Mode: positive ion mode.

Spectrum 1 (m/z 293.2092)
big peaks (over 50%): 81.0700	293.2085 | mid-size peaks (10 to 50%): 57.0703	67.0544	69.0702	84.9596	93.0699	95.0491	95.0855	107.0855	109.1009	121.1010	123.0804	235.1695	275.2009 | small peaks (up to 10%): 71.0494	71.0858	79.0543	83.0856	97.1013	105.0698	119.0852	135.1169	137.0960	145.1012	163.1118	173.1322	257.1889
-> Mass differences fit 2 H2O to 257.1889. By mass alone: 173.1322 C13H17+, 163.1118 C11H15O+, 145.1012 C11H13+, 137.0960 C9H13O+, 135.1169 C10H15+, 123.0804 C8H11O+, 121.1010 C9H13+, 119.0852 C9H11+, 109.1009 C8H13+, 107.0855 C8H11+, 105.0698 C8H9+, 97.1013 C7H13+, 95.0855 C7H11+, 95.0491 C6H7O+, 93.0699 C7H9+, 83.0856 C6H11+, 81.0700 C6H9+, 79.0543 C6H7+, 71.0858 C5H11+, 71.0494 C4H7O+, 69.0702 C5H9+, 67.0544 C5H7+, 57.0703 C4H9+. Retention 6.4 min.

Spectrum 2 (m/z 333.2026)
big peaks (over 50%): 333.2031 [C18H30NaO4+ (precursor)] | mid-size peaks (10 to 50%): 84.9596	248.1016 [C12H17NaO4+•] | small peaks (up to 10%): 57.0705 [C4H9+]	58.9890	67.0547 [C5H7+]	69.0702 [C5H9+]	71.0493 [C4H7O+]	81.0340 [C5H5O+]	81.0699 [C6H9+]	85.0644 [C5H9O+]	89.0779	91.0543 [C7H7+]	93.0696 [C7H9+]	95.0855 [C7H11+]	97.1012 [C7H13+]	107.0492 [C7H7O+]	121.1012 [C9H13+]	133.1005 [C10H13+]	135.1173 [C10H15+]	158.8419	227.7922	233.0784 [C11H14NaO4+]	246.8535	269.1418	293.2096
-> Ion formula probably C18H30NaO4+. This ion alone may not settle the call. Retention 6.4 min.

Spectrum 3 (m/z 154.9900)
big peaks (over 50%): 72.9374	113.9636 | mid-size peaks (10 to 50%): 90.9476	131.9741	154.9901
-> Reads as inorganic or metal-containing ion. Retention 6.4 min.

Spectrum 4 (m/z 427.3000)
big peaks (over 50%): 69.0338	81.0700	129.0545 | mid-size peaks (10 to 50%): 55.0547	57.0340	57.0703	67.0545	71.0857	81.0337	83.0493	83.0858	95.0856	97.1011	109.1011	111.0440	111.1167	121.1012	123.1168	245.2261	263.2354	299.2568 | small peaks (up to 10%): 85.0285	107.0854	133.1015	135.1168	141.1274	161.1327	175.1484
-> By mass alone: 161.1327 C12H17+, 141.1274 C9H17O+, 135.1168 C10H15+, 133.1015 C10H13+, 129.0545 C6H9O3+, 123.1168 C9H15+, 121.1012 C9H13+, 111.1167 C8H15+, 111.0440 C6H7O2+, 109.1011 C8H13+, 107.0854 C8H11+, 97.1011 C7H13+, 95.0856 C7H11+, 85.0285 C4H5O2+, 83.0858 C6H11+, 83.0493 C5H7O+, 81.0700 C6H9+, 81.0337 C5H5O+, 71.0857 C5H11+, 69.0338 C4H5O+, 67.0545 C5H7+, 57.0703 C4H9+, 57.0340 C3H5O+, 55.0547 C4H7+. Retention 6.4 min.

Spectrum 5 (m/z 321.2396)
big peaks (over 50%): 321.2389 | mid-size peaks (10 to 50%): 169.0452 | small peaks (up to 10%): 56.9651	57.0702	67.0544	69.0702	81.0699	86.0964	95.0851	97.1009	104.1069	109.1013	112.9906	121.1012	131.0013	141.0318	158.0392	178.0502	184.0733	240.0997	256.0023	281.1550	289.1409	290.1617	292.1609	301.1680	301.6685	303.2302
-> Mass differences fit H2O to 303.2302. By mass alone: 121.1012 C9H13+, 109.1013 C8H13+, 104.1069 C5H14NO+, 97.1009 C7H13+, 95.0851 C7H11+, 86.0964 C5H12N+, 81.0699 C6H9+, 69.0702 C5H9+, 67.0544 C5H7+, 57.0702 C4H9+. Retention 6.4 min.

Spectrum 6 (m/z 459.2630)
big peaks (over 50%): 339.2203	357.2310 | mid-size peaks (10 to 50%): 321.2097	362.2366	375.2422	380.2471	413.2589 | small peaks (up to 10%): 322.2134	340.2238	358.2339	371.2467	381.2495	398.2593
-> Mass differences fit CH2O2 to 413.2589. Tentative formulas, best first: C21H39N4O5S+ 0.46. Retention 6.4 min.

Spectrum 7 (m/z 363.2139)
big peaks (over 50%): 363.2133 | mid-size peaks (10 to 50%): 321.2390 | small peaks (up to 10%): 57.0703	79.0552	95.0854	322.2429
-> Ion formula probably C19H32NaO5+. This ion alone may not settle the call. Retention 6.5 min.

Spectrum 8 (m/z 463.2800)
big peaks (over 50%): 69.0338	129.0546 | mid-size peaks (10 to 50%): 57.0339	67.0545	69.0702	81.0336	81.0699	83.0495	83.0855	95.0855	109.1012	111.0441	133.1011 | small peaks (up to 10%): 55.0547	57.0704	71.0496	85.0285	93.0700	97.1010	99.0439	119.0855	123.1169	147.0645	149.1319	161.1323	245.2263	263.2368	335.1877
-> By mass alone: 161.1323 C12H17+, 133.1011 C10H13+, 129.0546 C6H9O3+, 123.1169 C9H15+, 119.0855 C9H11+, 111.0441 C6H7O2+, 109.1012 C8H13+, 99.0439 C5H7O2+, 97.1010 C7H13+, 95.0855 C7H11+, 85.0285 C4H5O2+, 83.0855 C6H11+, 83.0495 C5H7O+, 81.0699 C6H9+, 81.0336 C5H5O+, 71.0496 C4H7O+, 69.0702 C5H9+, 69.0338 C4H5O+, 67.0545 C5H7+, 57.0704 C4H9+, 57.0339 C3H5O+, 55.0547 C4H7+. Tentative formulas, best first: C23H44O7P+ 0.09. Retention 6.5 min.

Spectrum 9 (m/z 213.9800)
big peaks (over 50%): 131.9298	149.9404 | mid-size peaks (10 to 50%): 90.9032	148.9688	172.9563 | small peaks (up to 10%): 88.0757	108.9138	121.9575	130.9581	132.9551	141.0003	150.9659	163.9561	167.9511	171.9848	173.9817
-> Reads as inorganic or metal-containing ion. Retention 6.5 min.

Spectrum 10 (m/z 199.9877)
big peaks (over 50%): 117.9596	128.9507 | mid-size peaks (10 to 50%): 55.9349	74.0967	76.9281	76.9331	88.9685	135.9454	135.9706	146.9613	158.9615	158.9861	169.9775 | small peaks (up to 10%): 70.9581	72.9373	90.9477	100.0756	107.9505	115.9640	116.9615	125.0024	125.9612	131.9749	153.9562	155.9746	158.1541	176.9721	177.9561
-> Reads as inorganic or metal-containing ion. Retention 6.5 min.

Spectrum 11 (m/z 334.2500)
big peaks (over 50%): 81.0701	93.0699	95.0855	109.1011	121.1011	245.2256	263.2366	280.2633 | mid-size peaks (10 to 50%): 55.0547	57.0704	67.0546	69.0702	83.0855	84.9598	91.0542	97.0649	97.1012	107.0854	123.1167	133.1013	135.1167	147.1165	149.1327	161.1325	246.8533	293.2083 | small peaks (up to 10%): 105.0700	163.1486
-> By mass alone: 163.1486 C12H19+, 161.1325 C12H17+, 149.1327 C11H17+, 147.1165 C11H15+, 135.1167 C10H15+, 133.1013 C10H13+, 123.1167 C9H15+, 121.1011 C9H13+, 109.1011 C8H13+, 107.0854 C8H11+, 105.0700 C8H9+, 97.1012 C7H13+, 97.0649 C6H9O+, 95.0855 C7H11+, 93.0699 C7H9+, 91.0542 C7H7+, 83.0855 C6H11+, 81.0701 C6H9+, 69.0702 C5H9+, 67.0546 C5H7+, 57.0704 C4H9+, 55.0547 C4H7+. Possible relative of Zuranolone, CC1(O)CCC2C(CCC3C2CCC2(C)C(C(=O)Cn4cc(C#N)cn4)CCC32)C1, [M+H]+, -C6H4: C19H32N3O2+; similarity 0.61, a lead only. Retention 6.5 min.

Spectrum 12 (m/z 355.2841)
big peaks (over 50%): 81.0700 [C6H9+]	83.0856 [C6H11+]	95.0855 [C7H11+]	97.1012 [C7H13+]	109.1012 [C8H13+]	320.2557 | mid-size peaks (10 to 50%): 55.0548 [C4H7+]	57.0340 [C3H5O+]	57.0704 [C4H9+]	67.0546 [C5H7+]	69.0702 [C5H9+]	71.0495 [C4H7O+]	71.0857 [C5H11+]	99.0804 [C6H11O+]	111.1169 [C8H15+]	121.1011 [C9H13+]	123.1168 [C9H15+]	163.1482 [C12H19+]	263.2367 [C18H31O+]	299.2564	308.8978	355.2849 [C21H39O4+ (precursor)] | small peaks (up to 10%): 125.1322 [C9H17+]	135.1165 [C10H15+]	137.1323 [C10H17+]	149.1323 [C11H17+]	218.8675	235.2421 [C17H31+]
-> The ion is C21H39O4+. Retention 6.5 min.

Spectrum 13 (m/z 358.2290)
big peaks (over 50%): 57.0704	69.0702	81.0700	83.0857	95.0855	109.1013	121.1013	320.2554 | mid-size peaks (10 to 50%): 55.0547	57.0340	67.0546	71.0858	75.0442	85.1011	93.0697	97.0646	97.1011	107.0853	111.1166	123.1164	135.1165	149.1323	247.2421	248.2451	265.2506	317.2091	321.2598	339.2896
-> By mass alone: 149.1323 C11H17+, 135.1165 C10H15+, 123.1164 C9H15+, 121.1013 C9H13+, 111.1166 C8H15+, 109.1013 C8H13+, 107.0853 C8H11+, 97.1011 C7H13+, 97.0646 C6H9O+, 95.0855 C7H11+, 93.0697 C7H9+, 85.1011 C6H13+, 83.0857 C6H11+, 81.0700 C6H9+, 75.0442 C3H7O2+, 71.0858 C5H11+, 69.0702 C5H9+, 67.0546 C5H7+, 57.0704 C4H9+, 57.0340 C3H5O+, 55.0547 C4H7+. Retention 6.5 min.

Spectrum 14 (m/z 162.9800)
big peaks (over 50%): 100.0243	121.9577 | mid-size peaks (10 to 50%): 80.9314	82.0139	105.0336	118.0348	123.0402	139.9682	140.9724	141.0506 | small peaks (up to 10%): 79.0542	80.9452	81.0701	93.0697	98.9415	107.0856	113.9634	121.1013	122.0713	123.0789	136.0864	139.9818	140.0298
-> No confident match or formula. Retention 6.5 min.

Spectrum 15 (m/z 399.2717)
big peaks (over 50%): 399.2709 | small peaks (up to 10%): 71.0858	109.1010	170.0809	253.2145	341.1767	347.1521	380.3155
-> Mass differences fit C6H10O4 to 253.2145. By mass alone: 170.0809 C8H12NO3+, 109.1010 C8H13+, 71.0858 C5H11+. Retention 6.5 min.

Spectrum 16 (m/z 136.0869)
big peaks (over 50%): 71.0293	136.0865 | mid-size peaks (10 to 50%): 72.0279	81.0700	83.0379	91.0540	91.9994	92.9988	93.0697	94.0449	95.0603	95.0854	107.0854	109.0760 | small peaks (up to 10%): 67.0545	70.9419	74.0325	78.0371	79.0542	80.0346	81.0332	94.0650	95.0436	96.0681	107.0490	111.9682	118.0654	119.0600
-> The ion is C7H10N3+. Retention 6.5 min.

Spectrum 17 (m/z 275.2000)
big peaks (over 50%): 275.2000 [C18H27O2+ (precursor)] | mid-size peaks (10 to 50%): 99.9870	123.0439 [C7H7O2+]	135.0805 [C9H11O+]	141.0545	163.0751 [C10H11O2+] | small peaks (up to 10%): 57.0703 [C4H9+]	67.0545 [C5H7+]	71.0859 [C5H11+]	81.0698 [C6H9+]	93.0697 [C7H9+]	95.0490 [C6H7O+]	95.0854 [C7H11+]	105.0697 [C8H9+]	119.0856 [C9H11+]	131.0854 [C10H11+]	133.1008 [C10H13+]	145.1010 [C11H13+]	151.0760 [C9H11O2+]	159.1165 [C12H15+]	161.0954 [C11H13O+]	161.1326 [C12H17+]	173.0957 [C12H13O+]	210.9501	211.9836	247.2058 [C17H27O+]	257.1907 [C18H25O+]	259.2041
-> Ion formula probably C18H27O2+. Retention 6.5 min.

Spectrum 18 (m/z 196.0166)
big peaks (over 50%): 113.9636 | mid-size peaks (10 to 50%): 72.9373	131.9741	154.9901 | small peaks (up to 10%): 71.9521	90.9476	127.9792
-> Reads as inorganic or metal-containing ion. Retention 6.6 min.

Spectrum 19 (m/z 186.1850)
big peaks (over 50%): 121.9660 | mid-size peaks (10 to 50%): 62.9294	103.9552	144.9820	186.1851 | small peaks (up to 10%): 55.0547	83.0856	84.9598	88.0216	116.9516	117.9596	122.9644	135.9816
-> Ion formula probably C11H24NO+. The call may need more than this one scan. Much of the strong signal is not assigned to this ion. Retention 6.6 min.

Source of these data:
Sample origin: Mus musculus
Instrument: Q Exactive
Preparation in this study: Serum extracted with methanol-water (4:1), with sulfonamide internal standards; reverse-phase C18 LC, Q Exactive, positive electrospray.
Run details: strain: C57BL/6N; treatment: sleep deprivation; method: C18 reverse phase, positive mode, Q Exactive; extract: methanol-water (4:1); material: serum
Study: ONR Primary - plasma
Tags: sleep, GNPS, plasma, metabolomics
